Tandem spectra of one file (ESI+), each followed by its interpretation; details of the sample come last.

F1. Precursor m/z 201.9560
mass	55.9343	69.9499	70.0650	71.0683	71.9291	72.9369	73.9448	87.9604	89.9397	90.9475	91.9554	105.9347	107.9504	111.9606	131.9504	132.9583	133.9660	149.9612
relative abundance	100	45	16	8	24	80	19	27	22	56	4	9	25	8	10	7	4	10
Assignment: Reads as inorganic or metal-containing ion. Retention 61 s.

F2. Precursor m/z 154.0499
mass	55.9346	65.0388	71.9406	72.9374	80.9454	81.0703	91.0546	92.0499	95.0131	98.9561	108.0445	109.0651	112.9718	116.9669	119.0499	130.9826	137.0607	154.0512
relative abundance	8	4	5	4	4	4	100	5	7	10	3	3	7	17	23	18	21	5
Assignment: Composition C7H8NO3+; not identified further. Retention 58 s.

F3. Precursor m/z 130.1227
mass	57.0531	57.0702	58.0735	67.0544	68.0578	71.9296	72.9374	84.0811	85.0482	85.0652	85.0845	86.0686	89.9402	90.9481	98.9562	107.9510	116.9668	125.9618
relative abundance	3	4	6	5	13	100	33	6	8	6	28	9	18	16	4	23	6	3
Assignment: Ion formula probably C7H16NO+. Some main peaks are unassigned, so the spectrum may be mixed. Retention 57 s.

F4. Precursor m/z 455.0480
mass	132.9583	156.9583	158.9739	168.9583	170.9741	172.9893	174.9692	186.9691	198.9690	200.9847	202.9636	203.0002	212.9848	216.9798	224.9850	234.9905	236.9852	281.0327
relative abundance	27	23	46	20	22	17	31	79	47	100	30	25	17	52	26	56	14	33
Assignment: Reads as inorganic or metal-containing ion. Retention 61 s.

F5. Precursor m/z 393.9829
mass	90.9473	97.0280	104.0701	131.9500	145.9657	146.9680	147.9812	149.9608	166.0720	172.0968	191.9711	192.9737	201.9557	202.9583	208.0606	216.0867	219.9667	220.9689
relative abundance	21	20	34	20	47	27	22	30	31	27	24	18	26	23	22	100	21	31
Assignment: Reads as inorganic or metal-containing ion. Retention 61 s.

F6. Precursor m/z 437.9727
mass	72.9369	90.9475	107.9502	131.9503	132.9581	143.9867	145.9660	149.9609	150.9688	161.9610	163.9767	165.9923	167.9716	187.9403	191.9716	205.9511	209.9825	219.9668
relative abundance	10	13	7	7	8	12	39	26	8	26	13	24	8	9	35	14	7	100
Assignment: Reads as inorganic or metal-containing ion. Retention 61 s.

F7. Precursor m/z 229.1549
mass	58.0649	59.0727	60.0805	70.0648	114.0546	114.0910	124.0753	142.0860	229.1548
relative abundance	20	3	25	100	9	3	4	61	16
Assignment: Tentatively Tmap, CC(C(=O)N1CCCC1C(=O)[O-])[N+](C)(C)C (C11H21N2O3, [M]+). Retention 60 s.
Ranked candidates for C11H20N2O3 [M]+: Tmap, CC(C(=O)N1CCCC1C(=O)[O-])[N+](C)(C)C (0.69); none of these (0.31)
Peaks: 58.0649 = C3H8N+; 60.0805 = C3H10N+; 70.0648 = C4H8N+; 114.0546 = C5H8NO2+; 124.0753 = C7H10NO+; 142.0860 = C7H12NO2+ (C4H9NO lost); 229.1548 = C11H21N2O3+ precursor

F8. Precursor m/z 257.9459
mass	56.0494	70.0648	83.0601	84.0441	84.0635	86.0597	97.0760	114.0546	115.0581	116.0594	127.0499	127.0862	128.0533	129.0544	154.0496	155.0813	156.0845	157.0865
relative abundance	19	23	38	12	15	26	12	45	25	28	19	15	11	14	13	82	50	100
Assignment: Reads as inorganic or metal-containing ion. A better scan would help confirm this. Retention 59 s.

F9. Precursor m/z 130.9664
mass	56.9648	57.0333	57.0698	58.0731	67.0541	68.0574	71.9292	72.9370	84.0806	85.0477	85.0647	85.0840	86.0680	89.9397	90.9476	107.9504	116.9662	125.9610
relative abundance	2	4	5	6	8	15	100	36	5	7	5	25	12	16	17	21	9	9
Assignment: Reads as inorganic or metal-containing ion. Retention 57 s.

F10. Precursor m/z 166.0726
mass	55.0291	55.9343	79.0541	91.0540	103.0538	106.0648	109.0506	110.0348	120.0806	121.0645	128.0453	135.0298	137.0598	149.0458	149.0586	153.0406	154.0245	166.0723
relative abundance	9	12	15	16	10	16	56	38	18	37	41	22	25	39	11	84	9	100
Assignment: Ion C6H8N5O+, likely [M+H]+ of C6H7N5O; structure open. Retention 57 s.

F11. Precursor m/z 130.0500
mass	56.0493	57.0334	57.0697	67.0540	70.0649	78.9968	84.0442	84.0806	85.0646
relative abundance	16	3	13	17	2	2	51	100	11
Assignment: Composition C5H8NO3+; not identified further. May be an in-source fragment. Some main peaks are unassigned, so the spectrum may be mixed. Retention 58 s.

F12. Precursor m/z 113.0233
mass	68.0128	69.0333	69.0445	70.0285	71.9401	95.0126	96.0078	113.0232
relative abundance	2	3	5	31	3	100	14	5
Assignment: Tentatively 2-Furoic acid, O=C(O)c1ccco1 or a related isomer (C5H4O3, [M+H]+). Class: Furans. Retention 60 s.
Ranked candidates for C5H4O3 [M+H]+: 2-Furoic acid, O=C(O)c1ccco1 (0.40); 3-Furoic acid, O=C(O)c1ccoc1 (0.03); none of these (0.57)
Peaks: 95.0126 = C5H3O2+ (H2O lost); 113.0232 = C5H5O3+ precursor

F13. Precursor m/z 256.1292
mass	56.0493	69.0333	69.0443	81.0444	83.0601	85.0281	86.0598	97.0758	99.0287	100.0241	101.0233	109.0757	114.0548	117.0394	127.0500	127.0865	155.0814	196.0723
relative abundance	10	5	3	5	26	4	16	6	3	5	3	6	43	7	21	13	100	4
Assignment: Ion C11H18N3O4+, likely [M+H]+ of C11H17N3O4; structure open. Retention 61 s.
Peaks: 56.0493 = C3H6N+; 69.0333 = C4H5O+; 81.0444 = C4H5N2+; 83.0601 = C4H7N2+; 86.0598 = C4H8NO+; 97.0758 = C5H9N2+; 109.0757 = C6H9N2+; 114.0548 = C5H8NO2+; 127.0500 = C5H7N2O2+; 127.0865 = C6H11N2O+; 155.0814 = C7H11N2O2+

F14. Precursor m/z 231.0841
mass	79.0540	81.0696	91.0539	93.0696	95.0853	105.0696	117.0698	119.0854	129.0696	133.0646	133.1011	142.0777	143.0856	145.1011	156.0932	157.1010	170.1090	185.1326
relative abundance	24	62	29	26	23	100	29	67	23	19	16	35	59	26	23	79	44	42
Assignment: Reads as inorganic or metal-containing ion. A better scan would help confirm this. Retention 62 s.

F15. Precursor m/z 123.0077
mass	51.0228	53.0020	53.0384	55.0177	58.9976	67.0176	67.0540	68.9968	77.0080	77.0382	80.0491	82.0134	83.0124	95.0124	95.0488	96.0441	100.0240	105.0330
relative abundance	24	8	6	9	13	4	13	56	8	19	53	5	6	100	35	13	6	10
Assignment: Ion C6H3O3+, likely [M+H]+ of C6H2O3; structure open. Retention 59 s.
Peaks: 51.0228 = C4H3+ (C2O3 lost); 53.0020 = C3HO+ (C3H2O2 lost); 67.0176 = C4H3O+ (C2O2 lost); 68.9968 = C3HO2+ (C3H2O lost); 95.0124 = C5H3O2+ (CO lost)

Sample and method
Source: Piper
Instrument: Orbitrap ID-X
Study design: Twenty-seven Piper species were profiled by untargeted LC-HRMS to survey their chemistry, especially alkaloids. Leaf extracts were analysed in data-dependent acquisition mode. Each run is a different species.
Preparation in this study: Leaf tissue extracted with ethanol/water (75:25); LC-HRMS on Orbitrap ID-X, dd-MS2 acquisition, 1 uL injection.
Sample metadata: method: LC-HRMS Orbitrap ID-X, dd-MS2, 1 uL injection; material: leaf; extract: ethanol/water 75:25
Data set: Piper Plants LC-HRMS Screening
Keywords: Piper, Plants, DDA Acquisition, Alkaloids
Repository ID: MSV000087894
